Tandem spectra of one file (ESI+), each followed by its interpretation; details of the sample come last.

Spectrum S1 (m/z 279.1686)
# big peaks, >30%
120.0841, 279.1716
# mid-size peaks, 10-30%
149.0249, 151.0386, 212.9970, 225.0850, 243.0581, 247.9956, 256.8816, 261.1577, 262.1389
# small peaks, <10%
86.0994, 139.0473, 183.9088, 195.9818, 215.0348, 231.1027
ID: The ion is C15H23N2O3+. A better scan would help confirm this. It comes off at 2.8 min.

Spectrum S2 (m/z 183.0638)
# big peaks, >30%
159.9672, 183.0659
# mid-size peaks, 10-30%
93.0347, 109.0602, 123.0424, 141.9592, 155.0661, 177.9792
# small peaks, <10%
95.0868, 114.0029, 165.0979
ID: The ion is C9H11O4+. A better scan would help confirm this. It comes off at 2.8 min.

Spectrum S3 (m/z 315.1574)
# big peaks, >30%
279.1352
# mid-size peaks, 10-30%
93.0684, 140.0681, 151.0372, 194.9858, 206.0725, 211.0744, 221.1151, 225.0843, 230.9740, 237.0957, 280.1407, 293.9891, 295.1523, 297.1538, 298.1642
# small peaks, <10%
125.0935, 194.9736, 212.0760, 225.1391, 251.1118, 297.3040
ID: The ion is C19H23O4+. A better scan would help confirm this. Some main peaks are unassigned, so the spectrum may be mixed. It comes off at 2.9 min.

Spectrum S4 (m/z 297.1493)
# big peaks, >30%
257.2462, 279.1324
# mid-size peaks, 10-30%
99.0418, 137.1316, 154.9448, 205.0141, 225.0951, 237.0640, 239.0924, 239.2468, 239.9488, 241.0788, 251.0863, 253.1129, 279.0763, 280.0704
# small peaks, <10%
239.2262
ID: Tentative composition C19H21O3+. A better scan would help confirm this. Some main peaks are unassigned, so the spectrum may be mixed. It comes off at 2.9 min.

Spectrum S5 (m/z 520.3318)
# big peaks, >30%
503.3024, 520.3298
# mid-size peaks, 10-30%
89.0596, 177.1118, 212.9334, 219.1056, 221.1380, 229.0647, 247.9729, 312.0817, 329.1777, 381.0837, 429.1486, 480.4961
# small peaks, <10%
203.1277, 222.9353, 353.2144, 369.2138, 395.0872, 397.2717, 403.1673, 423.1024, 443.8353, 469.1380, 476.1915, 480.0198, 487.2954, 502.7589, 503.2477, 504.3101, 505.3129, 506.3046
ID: The ion is C22H50NO12+. A better scan would help confirm this. It comes off at 2.9 min.

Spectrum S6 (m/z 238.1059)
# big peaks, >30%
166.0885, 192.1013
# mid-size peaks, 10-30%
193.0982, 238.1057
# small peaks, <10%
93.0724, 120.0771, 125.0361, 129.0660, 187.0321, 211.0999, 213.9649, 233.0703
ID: Ion C12H16NO4+, likely [M+H]+ of C12H15NO4; structure open. Class: Carboxylic acids and derivatives. A better scan would help confirm this. (p = 0.91). It comes off at 2.9 min.
Annotated peaks: m/z 192.1013 C11H14NO2+ | m/z 238.1057 C12H16NO4+ (precursor)
Candidates for C12H15NO4 [M+H]+, with the chance of each: N-lactoyl-phenylalanine, CC(O)C(=O)NC(Cc1ccccc1)C(=O)O 0.29 | 3-hydroxypropionyl phenylalanine, O=C(CCO)NC(Cc1ccccc1)C(=O)O 0.05 | not listed 0.66

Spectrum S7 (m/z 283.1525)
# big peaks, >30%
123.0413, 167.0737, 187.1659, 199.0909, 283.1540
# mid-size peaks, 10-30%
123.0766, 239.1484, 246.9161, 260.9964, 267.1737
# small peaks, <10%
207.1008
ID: Tentative composition C15H23O5+. A better scan would help confirm this. Some main peaks are unassigned, so the spectrum may be mixed. It comes off at 3.0 min.

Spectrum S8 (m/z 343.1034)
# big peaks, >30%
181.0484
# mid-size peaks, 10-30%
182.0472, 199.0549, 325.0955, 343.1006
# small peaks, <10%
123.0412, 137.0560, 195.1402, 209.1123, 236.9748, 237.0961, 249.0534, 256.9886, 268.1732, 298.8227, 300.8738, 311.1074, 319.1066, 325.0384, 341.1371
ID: The ion is C15H19O9+. A better scan would help confirm this. (p = 0.95). It comes off at 3.0 min.
Annotated peaks: m/z 181.0484 C9H9O4+ | m/z 343.1006 C15H19O9+ (precursor)
Candidates for C15H20O10 [M+H-H2O]+, with the chance of each: COc1cc(C(=O)OCC2OC(O)C(O)C(O)C2O)cc(OC)c1O 0.27 | Benzoic acid + 1O, 2MeO, O-Hex, COc1cc(C(=O)OC2OC(CO)C(O)C(O)C2O)cc(OC)c1O 0.06 | not listed 0.67

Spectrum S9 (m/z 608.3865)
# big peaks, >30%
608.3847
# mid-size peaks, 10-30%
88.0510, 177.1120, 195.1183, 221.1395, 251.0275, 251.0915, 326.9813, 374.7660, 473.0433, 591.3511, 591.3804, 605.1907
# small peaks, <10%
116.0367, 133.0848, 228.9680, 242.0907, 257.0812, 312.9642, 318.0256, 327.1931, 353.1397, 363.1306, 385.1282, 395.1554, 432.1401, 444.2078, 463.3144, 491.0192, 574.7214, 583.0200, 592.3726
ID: Tentative composition C26H58NO14+. It comes off at 3.1 min.

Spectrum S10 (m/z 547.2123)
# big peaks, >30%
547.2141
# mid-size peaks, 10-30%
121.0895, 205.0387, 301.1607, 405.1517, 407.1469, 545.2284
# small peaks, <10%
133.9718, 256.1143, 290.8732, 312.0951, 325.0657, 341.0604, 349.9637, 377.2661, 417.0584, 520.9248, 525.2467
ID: Tentative composition C26H36NaO11+. This ion alone may not settle the call. It comes off at 3.1 min.

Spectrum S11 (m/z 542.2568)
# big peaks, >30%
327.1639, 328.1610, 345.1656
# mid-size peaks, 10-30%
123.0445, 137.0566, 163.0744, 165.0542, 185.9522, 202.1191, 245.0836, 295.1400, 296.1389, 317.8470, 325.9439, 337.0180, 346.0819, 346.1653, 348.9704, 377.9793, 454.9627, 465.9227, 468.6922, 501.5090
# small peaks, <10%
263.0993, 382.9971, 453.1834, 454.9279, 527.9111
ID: Tentative composition C26H40NO11+. (p = 0.58). It comes off at 3.1 min.
Annotated peaks: m/z 123.0445 C7H7O2+ | m/z 163.0744 C10H11O2+ | m/z 165.0542 C9H9O3+ | m/z 185.9522 CNO10+ | m/z 245.0836 C17H11NO+• | m/z 295.1400 C12H23O8+ | m/z 296.1389 C19H20O3+• | m/z 327.1639 C13H27O9+ | m/z 328.1610 C12H26NO9+ | m/z 346.1653 C19H24NO5+

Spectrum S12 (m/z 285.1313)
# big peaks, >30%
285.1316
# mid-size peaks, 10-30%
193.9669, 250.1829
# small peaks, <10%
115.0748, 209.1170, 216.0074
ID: Tentative composition C12H22NaO6+. This ion alone may not settle the call. It comes off at 3.1 min.

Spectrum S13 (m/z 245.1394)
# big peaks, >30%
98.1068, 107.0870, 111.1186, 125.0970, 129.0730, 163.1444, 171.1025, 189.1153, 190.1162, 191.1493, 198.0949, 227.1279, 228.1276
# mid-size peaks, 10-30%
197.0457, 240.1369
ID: Precursor loses H2O to 227.1279. By mass alone: 125.0970 C8H13O+. No confident formula. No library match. It comes off at 3.2 min.

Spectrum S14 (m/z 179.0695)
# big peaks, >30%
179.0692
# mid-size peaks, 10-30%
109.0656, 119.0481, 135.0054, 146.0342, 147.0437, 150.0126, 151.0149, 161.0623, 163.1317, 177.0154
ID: Ion C10H11O3+, likely [M+H]+ of C10H10O3; structure open. It comes off at 3.2 min.

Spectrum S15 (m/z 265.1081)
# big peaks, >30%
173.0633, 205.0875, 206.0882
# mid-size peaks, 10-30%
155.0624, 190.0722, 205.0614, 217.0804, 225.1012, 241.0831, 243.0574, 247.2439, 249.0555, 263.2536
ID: The ion is C14H17O5+. A better scan would help confirm this. It comes off at 3.2 min.

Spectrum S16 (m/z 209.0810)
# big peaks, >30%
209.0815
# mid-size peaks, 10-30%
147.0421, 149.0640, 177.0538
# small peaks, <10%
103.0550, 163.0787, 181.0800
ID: Ion C11H13O4+, likely [M+H]+ of C11H12O4; structure open. It comes off at 3.2 min.

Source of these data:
Organism or sample type: Homo sapiens
MS platform: maXis
Preparation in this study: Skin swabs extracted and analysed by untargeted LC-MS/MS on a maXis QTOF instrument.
Material: skin swab
Clinical group: psoriasis
Study: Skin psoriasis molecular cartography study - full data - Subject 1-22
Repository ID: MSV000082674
